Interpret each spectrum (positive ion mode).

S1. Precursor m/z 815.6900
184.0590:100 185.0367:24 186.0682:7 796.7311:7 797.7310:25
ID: Tentative composition C47H94N2O6P+. What was isolated is the M+2 isotope of that ion. Retention time: 23.2 min.

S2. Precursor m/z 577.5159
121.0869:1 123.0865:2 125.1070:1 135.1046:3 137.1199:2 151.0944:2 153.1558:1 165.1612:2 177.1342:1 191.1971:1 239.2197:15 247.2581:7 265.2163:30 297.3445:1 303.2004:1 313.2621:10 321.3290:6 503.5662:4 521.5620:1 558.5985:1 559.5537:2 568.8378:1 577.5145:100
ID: Tentative composition C37H69O4+. This scan alone may not settle the call. Retention time: 23.3 min.

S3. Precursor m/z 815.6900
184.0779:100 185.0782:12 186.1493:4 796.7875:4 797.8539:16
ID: Tentative composition C47H94N2O6P+. What was isolated is the M+2 isotope of that ion. Retention time: 23.5 min.

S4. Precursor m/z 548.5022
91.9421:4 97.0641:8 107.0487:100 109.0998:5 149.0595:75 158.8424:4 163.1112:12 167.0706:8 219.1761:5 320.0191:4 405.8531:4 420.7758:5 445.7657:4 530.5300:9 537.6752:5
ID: [M+NH4]+ of C35H62O3; probably Irganox 1076, CCCCCCCCCCCCCCCCCCOC(=O)CCc1cc(C(C)(C)C)c(O)c(C(C)(C)C)c1 or a near isomer. Class: Fatty Acyls. Retention time: 23.5 min.
Peak formulas, by exact mass: 97.0641 = C6H9O+; 107.0487 = C7H7O+; 149.0595 = C9H9O2+; 163.1112 = C11H15O+; 167.0706 = C9H11O3+
Candidates for C35H62O3 [M+NH4]+, with the chance of each: Irganox 1076, CCCCCCCCCCCCCCCCCCOC(=O)CCc1cc(C(C)(C)C)c(O)c(C(C)(C)C)c1: 79%; something else: 21%

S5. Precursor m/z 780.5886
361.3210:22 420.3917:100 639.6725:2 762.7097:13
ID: Ion formula C45H83NO7P+; adduct and structure open. This scan alone may not settle the call. Retention time: 23.1 min.

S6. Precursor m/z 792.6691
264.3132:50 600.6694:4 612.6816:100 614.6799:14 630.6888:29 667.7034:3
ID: Tentative composition C48H90NO7+. This scan alone may not settle the call. Retention time: 23.5 min.

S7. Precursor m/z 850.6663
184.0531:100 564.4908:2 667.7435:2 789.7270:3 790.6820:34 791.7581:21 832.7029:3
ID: Tentative composition C50H93NO7P+. This scan alone may not settle the call. Retention time: 23.1 min.

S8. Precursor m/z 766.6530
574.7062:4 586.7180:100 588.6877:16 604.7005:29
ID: Ion formula C46H88NO7+; adduct and structure open. This scan alone may not settle the call. Some main peaks are unassigned, so the spectrum may be mixed. Retention time: 23.6 min.

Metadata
Organism or sample type: Homo sapiens
Instrument: LTQ Velos ETD
Material: blood plasma
Method: LC-MS/MS lipidomics positive mode
Clinical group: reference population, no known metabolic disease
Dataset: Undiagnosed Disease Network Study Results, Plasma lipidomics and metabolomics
